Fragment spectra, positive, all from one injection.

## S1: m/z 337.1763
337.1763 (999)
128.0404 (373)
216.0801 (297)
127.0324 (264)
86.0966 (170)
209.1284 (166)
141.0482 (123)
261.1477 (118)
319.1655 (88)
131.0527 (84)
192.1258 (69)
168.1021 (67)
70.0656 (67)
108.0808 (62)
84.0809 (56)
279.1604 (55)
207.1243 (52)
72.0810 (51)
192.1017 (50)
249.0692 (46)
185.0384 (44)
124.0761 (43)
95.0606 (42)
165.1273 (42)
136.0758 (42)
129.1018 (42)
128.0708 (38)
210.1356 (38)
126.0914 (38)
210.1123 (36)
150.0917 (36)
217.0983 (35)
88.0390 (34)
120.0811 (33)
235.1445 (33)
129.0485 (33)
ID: Tentative composition C17H25N2O5+. This spectrum alone may not be enough to confirm it. Eluted at 164 s.
Annotated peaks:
- m/z 337.1763 C17H25N2O5+ (precursor)
- m/z 319.1655 C17H23N2O4+ (H2O lost)
- m/z 261.1477 C16H21O3+ (CH4N2O2 lost)
- m/z 235.1445 C13H19N2O2+
- m/z 210.1356 C11H18N2O2+•
- m/z 210.1123 C11H16NO3+
- m/z 209.1284 C11H17N2O2+
- m/z 192.1258 C11H16N2O+•
- m/z 192.1017 C11H14NO2+
- m/z 168.1021 C9H14NO2+
- m/z 165.1273 C11H17O+
- m/z 150.0917 C9H12NO+
- m/z 136.0758 C8H10NO+
- m/z 129.1018 C6H13N2O+
- m/z 128.0708 C6H10NO2+
- m/z 126.0914 C7H12NO+
- m/z 124.0761 C7H10NO+
- m/z 120.0811 C8H10N+
- m/z 108.0808 C7H10N+
- m/z 95.0606 C5H7N2+
- m/z 88.0390 C3H6NO2+
- m/z 86.0966 C5H12N+
- m/z 84.0809 C5H10N+
- m/z 72.0810 C4H10N+
- m/z 70.0656 C4H8N+

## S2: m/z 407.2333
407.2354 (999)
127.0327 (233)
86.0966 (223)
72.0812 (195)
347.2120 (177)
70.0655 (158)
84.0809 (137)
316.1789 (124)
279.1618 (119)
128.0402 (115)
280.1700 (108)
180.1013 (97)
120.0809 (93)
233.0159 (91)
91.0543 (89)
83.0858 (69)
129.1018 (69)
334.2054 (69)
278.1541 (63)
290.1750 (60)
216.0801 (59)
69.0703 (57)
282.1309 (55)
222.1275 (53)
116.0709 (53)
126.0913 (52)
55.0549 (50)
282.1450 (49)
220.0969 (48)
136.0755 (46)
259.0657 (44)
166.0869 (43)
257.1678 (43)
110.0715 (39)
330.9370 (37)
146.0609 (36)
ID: Mass differences fit C2H4O2 to 347.2120. Small ions: 166.0869 C9H12NO2+, 136.0755 C8H10NO+, 129.1018 C6H13N2O+, 126.0913 C7H12NO+, 120.0809 C8H10N+, 116.0709 C5H10NO2+, 110.0715 C5H8N3+, 91.0543 C7H7+, 86.0966 C5H12N+, 84.0809 C5H10N+, 83.0858 C6H11+, 72.0812 C4H10N+, 70.0655 C4H8N+, 69.0703 C5H9+. Often a marker: 136.0755 (tyrosine immonium), 120.0809 (phenylalanine immonium), 110.0715 (histidine immonium); isomers are possible. Eluted at 164 s.

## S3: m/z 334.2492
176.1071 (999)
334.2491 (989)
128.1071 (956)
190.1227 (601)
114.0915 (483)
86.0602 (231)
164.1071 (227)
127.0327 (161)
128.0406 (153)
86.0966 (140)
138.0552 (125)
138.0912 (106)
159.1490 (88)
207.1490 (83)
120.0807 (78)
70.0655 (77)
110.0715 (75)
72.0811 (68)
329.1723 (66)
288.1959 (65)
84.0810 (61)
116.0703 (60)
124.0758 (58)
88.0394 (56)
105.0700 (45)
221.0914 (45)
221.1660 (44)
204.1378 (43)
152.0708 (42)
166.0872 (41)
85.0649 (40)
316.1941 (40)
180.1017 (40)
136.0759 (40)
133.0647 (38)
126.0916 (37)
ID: Candidate ion formulas, none certain: C19H32N3O2+ 0.50. If right, neutral C19H31N3O2, [M+H]+. Assuming C19H32N3O2+: fragments: 288.1959 C18H26NO2+, 207.1490 C12H19N2O+, 204.1378 C13H18NO+, 190.1227 C12H16NO+, 180.1017 C10H14NO2+, 176.1071 C11H14NO+, 166.0872 C9H12NO2+, 164.1071 C10H14NO+, 159.1490 C8H19N2O+, 152.0708 C8H10NO2+, 138.0912 C8H12NO+, 138.0552 C7H8NO2+, 128.1071 C7H14NO+, 124.0758 C7H10NO+, 120.0807 C8H10N+, 116.0703 C5H10NO2+, 114.0915 C6H12NO+, 110.0715 C5H8N3+, 105.0700 C8H9+, 88.0394 C3H6NO2+, 86.0966 C5H12N+, 86.0602 C4H8NO+, 85.0649 C5H9O+, 84.0810 C5H10N+, 72.0811 C4H10N+, 70.0655 C4H8N+. Eluted at 165 s.

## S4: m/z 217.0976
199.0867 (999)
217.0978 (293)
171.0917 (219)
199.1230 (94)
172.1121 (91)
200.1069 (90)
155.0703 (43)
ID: Ion C12H13N2O2+, likely [M+H]+ of C12H12N2O2; structure open. Eluted at 166 s.
Annotated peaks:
- m/z 217.0978 C12H13N2O2+ (precursor)
- m/z 199.0867 C12H11N2O+ (H2O lost)
- m/z 171.0917 C11H11N2+ (CH2O2 lost)

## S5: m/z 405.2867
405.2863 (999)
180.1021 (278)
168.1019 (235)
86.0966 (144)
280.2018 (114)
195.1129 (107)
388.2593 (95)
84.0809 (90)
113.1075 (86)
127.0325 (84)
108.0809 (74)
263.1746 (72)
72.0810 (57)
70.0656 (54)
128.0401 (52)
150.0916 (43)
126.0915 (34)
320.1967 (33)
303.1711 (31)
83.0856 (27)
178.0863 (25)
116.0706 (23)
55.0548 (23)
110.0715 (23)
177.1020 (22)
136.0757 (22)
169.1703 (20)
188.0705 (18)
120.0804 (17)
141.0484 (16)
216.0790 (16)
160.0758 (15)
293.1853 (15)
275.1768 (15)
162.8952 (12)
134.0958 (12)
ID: Tentative composition C22H37N4O3+. Eluted at 166 s.
Annotated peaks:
- m/z 405.2863 C22H37N4O3+ (precursor)
- m/z 388.2593 C22H34N3O3+ (NH3 lost)
- m/z 320.1967 C17H26N3O3+ (C5H11N lost)
- m/z 303.1711 C17H23N2O3+
- m/z 293.1853 C16H25N2O3+
- m/z 280.2018 C15H26N3O2+
- m/z 263.1746 C15H23N2O2+
- m/z 195.1129 C10H15N2O2+
- m/z 188.0705 C11H10NO2+
- m/z 180.1021 C10H14NO2+
- m/z 178.0863 C10H12NO2+
- m/z 177.1020 C10H13N2O+
- m/z 169.1703 C10H21N2+
- m/z 168.1019 C9H14NO2+
- m/z 160.0758 C10H10NO+
- m/z 150.0916 C9H12NO+
- m/z 136.0757 C8H10NO+
- m/z 134.0958 C9H12N+
- m/z 126.0915 C7H12NO+
- m/z 120.0804 C8H10N+
- m/z 116.0706 C5H10NO2+
- m/z 113.1075 C6H13N2+
- m/z 110.0715 C5H8N3+
- m/z 108.0809 C7H10N+
- m/z 86.0966 C5H12N+
- m/z 84.0809 C5H10N+
- m/z 83.0856 C6H11+
- m/z 72.0810 C4H10N+
- m/z 70.0656 C4H8N+
- m/z 55.0548 C4H7+

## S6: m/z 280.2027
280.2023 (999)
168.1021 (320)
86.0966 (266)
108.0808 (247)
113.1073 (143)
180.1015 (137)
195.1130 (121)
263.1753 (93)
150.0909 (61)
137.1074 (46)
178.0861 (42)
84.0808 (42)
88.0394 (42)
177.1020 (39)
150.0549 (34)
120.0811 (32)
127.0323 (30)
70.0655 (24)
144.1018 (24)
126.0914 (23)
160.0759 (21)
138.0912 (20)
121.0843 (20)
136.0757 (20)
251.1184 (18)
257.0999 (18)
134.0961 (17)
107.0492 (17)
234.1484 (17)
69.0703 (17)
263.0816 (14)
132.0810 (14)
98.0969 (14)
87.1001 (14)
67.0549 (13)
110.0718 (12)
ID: Mass differences fit NH3 to 263.1753. Candidate ion formulas, none certain: C15H26N3O2+ 0.89. Assuming C15H26N3O2+: fragment formulas: 263.1753 C15H23N2O2+, 234.1484 C14H20NO2+, 195.1130 C10H15N2O2+, 180.1015 C10H14NO2+, 178.0861 C10H12NO2+, 177.1020 C10H13N2O+, 168.1021 C9H14NO2+, 150.0909 C9H12NO+, 150.0549 C8H8NO2+, 144.1018 C7H14NO2+, 138.0912 C8H12NO+, 137.1074 C8H13N2+, 136.0757 C8H10NO+, 134.0961 C9H12N+, 132.0810 C9H10N+, 126.0914 C7H12NO+, 120.0811 C8H10N+, 113.1073 C6H13N2+, 108.0808 C7H10N+, 107.0492 C7H7O+, 98.0969 C6H12N+, 88.0394 C3H6NO2+, 86.0966 C5H12N+, 84.0808 C5H10N+, 70.0655 C4H8N+, 69.0703 C5H9+. Eluted at 167 s.

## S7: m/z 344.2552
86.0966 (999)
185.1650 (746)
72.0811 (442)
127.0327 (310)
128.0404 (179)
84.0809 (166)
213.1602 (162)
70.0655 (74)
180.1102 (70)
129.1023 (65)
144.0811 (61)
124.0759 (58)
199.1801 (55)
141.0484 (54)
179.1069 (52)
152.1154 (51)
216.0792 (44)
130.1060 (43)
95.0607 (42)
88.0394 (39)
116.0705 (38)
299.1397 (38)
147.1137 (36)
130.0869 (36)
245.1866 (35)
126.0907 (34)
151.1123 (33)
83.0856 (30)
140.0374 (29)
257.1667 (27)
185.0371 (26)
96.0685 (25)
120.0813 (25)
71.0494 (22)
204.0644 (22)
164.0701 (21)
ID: Tentatively Val-Leu-Ile, CCC(C)C(NC(=O)C(CC(C)C)NC(=O)C(N)C(C)C)C(=O)O or a related isomer (C17H33N3O4, [M+H]+). Eluted at 169 s.
Candidates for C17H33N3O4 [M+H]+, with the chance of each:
- 0.06 Val-Ile-Ile, CCC(C)C(NC(=O)C(NC(=O)C(N)C(C)C)C(C)CC)C(=O)O
- 0.04 Val-Ile-Leu, CCC(C)C(NC(=O)C(N)C(C)C)C(=O)NC(CC(C)C)C(=O)O
- 0.03 Val-Leu-Ile, CCC(C)C(NC(=O)C(CC(C)C)NC(=O)C(N)C(C)C)C(=O)O
- 0.87 other
Annotated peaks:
- m/z 213.1602 C11H21N2O2+
- m/z 199.1801 C11H23N2O+
- m/z 185.1650 C10H21N2O+
- m/z 179.1069 C11H15O2+
- m/z 144.0811 C10H10N+
- m/z 129.1023 C6H13N2O+
- m/z 124.0759 C7H10NO+
- m/z 95.0607 C5H7N2+
- m/z 86.0966 C5H12N+
- m/z 84.0809 C5H10N+
- m/z 72.0811 C4H10N+
- m/z 70.0655 C4H8N+

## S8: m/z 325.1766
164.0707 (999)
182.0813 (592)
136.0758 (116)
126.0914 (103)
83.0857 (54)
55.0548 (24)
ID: Tentative composition C16H25N2O5+. This spectrum alone may not be enough to confirm it. Eluted at 170 s.
Annotated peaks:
- m/z 182.0813 C9H12NO3+
- m/z 164.0707 C9H10NO2+
- m/z 136.0758 C8H10NO+
- m/z 126.0914 C7H12NO+
- m/z 83.0857 C6H11+

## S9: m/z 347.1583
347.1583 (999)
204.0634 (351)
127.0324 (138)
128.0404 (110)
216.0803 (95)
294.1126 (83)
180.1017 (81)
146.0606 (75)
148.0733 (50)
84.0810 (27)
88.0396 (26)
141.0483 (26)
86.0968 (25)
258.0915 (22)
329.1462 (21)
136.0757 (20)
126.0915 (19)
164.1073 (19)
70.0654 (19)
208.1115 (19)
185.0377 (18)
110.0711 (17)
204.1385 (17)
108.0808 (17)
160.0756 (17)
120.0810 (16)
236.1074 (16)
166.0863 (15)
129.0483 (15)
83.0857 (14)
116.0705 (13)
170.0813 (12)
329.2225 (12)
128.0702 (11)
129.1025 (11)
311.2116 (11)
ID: Small ions: 164.1073 C10H14NO+, 136.0757 C8H10NO+, 126.0915 C7H12NO+, 88.0396 C3H6NO2+, 86.0968 C5H12N+, 84.0810 C5H10N+, 70.0654 C4H8N+. Eluted at 170 s.

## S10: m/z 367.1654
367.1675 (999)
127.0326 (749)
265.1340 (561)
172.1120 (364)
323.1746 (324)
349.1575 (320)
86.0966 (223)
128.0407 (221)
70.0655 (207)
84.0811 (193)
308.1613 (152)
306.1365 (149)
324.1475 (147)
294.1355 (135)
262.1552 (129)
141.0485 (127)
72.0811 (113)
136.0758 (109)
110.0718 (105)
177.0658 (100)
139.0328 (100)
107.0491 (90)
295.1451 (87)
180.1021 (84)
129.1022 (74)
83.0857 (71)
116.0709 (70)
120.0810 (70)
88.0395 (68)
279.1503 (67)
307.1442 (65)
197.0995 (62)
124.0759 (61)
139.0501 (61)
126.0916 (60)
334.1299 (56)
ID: Tentative composition C21H23N2O4+. Eluted at 171 s.
Annotated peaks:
- m/z 367.1675 C21H23N2O4+ (precursor)
- m/z 324.1475 C19H20N2O3+•
- m/z 323.1746 C20H23N2O2+ (CO2 lost)
- m/z 307.1442 C19H19N2O2+ (C2H4O2 lost)
- m/z 306.1365 C19H18N2O2+•
- m/z 295.1451 C18H19N2O2+ (C3H4O2 lost)
- m/z 294.1355 C18H18N2O2+•
- m/z 279.1503 C18H19N2O+ (C3H4O3 lost)
- m/z 265.1340 C17H17N2O+
- m/z 180.1021 C10H14NO2+
- m/z 177.0658 C9H9N2O2+
- m/z 172.1120 C12H14N+
- m/z 139.0501 C6H7N2O2+
- m/z 136.0758 C8H10NO+
- m/z 129.1022 C6H13N2O+
- m/z 126.0916 C7H12NO+
- m/z 124.0759 C7H10NO+
- m/z 120.0810 C8H10N+
- m/z 116.0709 C5H10NO2+
- m/z 107.0491 C7H7O+
- m/z 88.0395 C3H6NO2+
- m/z 86.0966 C5H12N+
- m/z 84.0811 C5H10N+
- m/z 83.0857 C6H11+
- m/z 72.0811 C4H10N+
- m/z 70.0655 C4H8N+

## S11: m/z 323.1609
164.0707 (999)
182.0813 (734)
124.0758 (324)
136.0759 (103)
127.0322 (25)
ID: Tentative composition C16H23N2O5+. Eluted at 171 s.
Annotated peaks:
- m/z 182.0813 C9H12NO3+
- m/z 164.0707 C9H10NO2+
- m/z 136.0759 C8H10NO+
- m/z 124.0758 C7H10NO+

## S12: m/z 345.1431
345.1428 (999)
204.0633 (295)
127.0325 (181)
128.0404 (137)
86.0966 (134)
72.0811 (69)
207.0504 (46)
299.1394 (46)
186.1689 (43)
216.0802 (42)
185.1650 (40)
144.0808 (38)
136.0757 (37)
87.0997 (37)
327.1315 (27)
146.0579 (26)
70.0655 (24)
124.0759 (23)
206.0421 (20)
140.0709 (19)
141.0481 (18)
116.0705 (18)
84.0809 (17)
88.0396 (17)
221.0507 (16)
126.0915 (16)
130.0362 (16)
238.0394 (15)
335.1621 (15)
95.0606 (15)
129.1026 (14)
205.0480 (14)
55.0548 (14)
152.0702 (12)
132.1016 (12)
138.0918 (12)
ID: Tentative composition C16H22N2NaO5+. A better scan would help confirm this. Eluted at 172 s.
Annotated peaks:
- m/z 345.1428 C16H22N2NaO5+ (precursor)
- m/z 327.1315 C16H20N2NaO4+ (H2O lost)
- m/z 207.0504 C8H10NNaO4+•
- m/z 206.0421 C8H9NNaO4+
- m/z 205.0480 C9H10NaO4+
- m/z 204.0633 C9H11NNaO3+
- m/z 152.0702 C8H10NO2+
- m/z 146.0579 C7H9NNaO+
- m/z 144.0808 C10H10N+
- m/z 140.0709 C7H10NO2+
- m/z 138.0918 C8H12NO+
- m/z 136.0757 C8H10NO+
- m/z 132.1016 C6H14NO2+
- m/z 129.1026 C6H13N2O+
- m/z 126.0915 C7H12NO+
- m/z 124.0759 C7H10NO+
- m/z 116.0705 C5H10NO2+
- m/z 95.0606 C5H7N2+
- m/z 88.0396 C3H6NO2+
- m/z 86.0966 C5H12N+
- m/z 84.0809 C5H10N+
- m/z 72.0811 C4H10N+
- m/z 70.0655 C4H8N+
- m/z 55.0548 C4H7+

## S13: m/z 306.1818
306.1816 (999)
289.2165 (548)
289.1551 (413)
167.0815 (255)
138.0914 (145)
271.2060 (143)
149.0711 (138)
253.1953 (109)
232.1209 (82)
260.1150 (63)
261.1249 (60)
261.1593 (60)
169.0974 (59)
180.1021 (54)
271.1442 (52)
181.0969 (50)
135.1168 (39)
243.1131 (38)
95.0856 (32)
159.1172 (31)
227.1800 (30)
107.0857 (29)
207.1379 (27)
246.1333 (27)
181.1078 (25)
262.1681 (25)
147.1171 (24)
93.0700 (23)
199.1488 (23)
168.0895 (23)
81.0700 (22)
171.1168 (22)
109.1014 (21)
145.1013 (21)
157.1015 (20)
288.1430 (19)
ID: Tentative composition C16H24N3O3+. A better scan would help confirm this. Eluted at 174 s.
Annotated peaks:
- m/z 306.1816 C16H24N3O3+ (precursor)
- m/z 289.1551 C16H21N2O3+ (NH3 lost)
- m/z 271.1442 C16H19N2O2+ (H2O + NH3 lost)
- m/z 261.1593 C15H21N2O2+ (CH3NO lost)
- m/z 260.1150 C14H16N2O3+•
- m/z 243.1131 C14H15N2O2+ (C2H9NO lost)
- m/z 232.1209 C13H16N2O2+•
- m/z 207.1379 C13H19O2+ (C3H5N3O lost)
- m/z 199.1488 C15H19+
- m/z 181.0969 C9H13N2O2+
- m/z 180.1021 C10H14NO2+
- m/z 169.0974 C8H13N2O2+
- m/z 167.0815 C8H11N2O2+
- m/z 159.1172 C12H15+
- m/z 149.0711 C8H9N2O+
- m/z 147.1171 C11H15+
- m/z 138.0914 C8H12NO+
- m/z 135.1168 C10H15+
- m/z 107.0857 C8H11+
- m/z 95.0856 C7H11+
- m/z 93.0700 C7H9+
- m/z 81.0700 C6H9+

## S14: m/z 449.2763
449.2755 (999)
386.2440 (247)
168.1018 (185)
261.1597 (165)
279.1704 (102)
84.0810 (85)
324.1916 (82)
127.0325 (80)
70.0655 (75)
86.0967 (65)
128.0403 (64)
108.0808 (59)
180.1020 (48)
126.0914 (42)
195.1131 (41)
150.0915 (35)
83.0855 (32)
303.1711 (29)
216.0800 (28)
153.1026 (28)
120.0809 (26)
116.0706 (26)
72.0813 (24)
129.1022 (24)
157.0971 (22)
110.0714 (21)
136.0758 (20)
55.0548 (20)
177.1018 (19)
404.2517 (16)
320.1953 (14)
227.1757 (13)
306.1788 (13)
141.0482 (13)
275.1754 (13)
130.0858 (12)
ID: Tentative composition C23H37N4O5+. A better scan would help confirm this. Eluted at 174 s.
Annotated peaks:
- m/z 449.2755 C23H37N4O5+ (precursor)
- m/z 386.2440 C22H32N3O3+ (CH5NO2 lost)
- m/z 324.1916 C16H26N3O4+
- m/z 303.1711 C17H23N2O3+
- m/z 279.1704 C15H23N2O3+
- m/z 275.1754 C16H23N2O2+
- m/z 261.1597 C15H21N2O2+
- m/z 227.1757 C12H23N2O2+
- m/z 216.0800 C16H10N+
- m/z 195.1131 C10H15N2O2+
- m/z 180.1020 C10H14NO2+
- m/z 177.1018 C10H13N2O+
- m/z 168.1018 C9H14NO2+
- m/z 157.0971 C7H13N2O2+
- m/z 153.1026 C8H13N2O+
- m/z 150.0915 C9H12NO+
- m/z 136.0758 C8H10NO+
- m/z 130.0858 C6H12NO2+
- m/z 129.1022 C6H13N2O+
- m/z 126.0914 C7H12NO+
- m/z 120.0809 C8H10N+
- m/z 116.0706 C5H10NO2+
- m/z 110.0714 C5H8N3+
- m/z 108.0808 C7H10N+
- m/z 86.0967 C5H12N+
- m/z 84.0810 C5H10N+
- m/z 83.0855 C6H11+
- m/z 72.0813 C4H10N+
- m/z 70.0655 C4H8N+
- m/z 55.0548 C4H7+

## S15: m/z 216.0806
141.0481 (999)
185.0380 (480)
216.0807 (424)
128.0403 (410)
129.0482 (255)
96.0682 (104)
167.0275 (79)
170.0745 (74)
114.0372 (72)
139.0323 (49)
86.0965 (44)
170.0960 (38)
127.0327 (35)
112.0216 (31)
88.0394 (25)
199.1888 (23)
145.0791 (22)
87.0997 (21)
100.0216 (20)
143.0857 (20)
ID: [M+H]+ of C8H13N3O2S; best candidate, uncertain: Ovothiol B, CNC(Cc1c(S)ncn1C)C(=O)O. Eluted at 175 s.
Candidates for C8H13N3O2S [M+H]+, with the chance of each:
- 0.56 Ovothiol B, CNC(Cc1c(S)ncn1C)C(=O)O
- 0.44 other
Annotated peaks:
- m/z 216.0807 C8H14N3O2S+ (precursor)
- m/z 185.0380 C7H9N2O2S+ (CH5N lost)
- m/z 170.0745 C7H12N3S+ (CH2O2 lost)
- m/z 167.0275 C7H7N2OS+ (CH7NO lost)
- m/z 141.0481 C6H9N2S+ (C2H5NO2 lost)
- m/z 139.0323 C6H7N2S+ (C2H7NO2 lost)
- m/z 129.0482 C5H9N2S+ (C3H5NO2 lost)
- m/z 114.0372 C5H8NS+
- m/z 86.0965 C5H12N+

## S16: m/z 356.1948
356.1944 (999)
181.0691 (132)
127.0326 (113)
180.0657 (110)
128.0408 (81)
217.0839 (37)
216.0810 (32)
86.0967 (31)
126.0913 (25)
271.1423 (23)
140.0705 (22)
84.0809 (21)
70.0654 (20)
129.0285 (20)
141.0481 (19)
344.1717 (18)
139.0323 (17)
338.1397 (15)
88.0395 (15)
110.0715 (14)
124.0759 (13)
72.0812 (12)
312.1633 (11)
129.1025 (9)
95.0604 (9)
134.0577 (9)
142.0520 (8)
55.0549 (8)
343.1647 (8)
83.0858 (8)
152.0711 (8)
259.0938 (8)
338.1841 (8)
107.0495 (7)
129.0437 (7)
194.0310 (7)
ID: Ion formula C18H27N3NaO3+; adduct and structure open. Another ion of the same compound would help confirm this. Eluted at 177 s.

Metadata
Source given for the study: environmental samples
Acquired on: Q Exactive
Preparation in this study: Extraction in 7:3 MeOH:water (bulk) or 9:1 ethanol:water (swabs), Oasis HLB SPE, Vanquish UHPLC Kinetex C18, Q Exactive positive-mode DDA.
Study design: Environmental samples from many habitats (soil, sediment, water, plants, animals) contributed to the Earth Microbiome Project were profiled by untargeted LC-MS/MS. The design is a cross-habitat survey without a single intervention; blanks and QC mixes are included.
Sample metadata: method: C18 reversed-phase, positive mode, Q Exactive DDA
Study: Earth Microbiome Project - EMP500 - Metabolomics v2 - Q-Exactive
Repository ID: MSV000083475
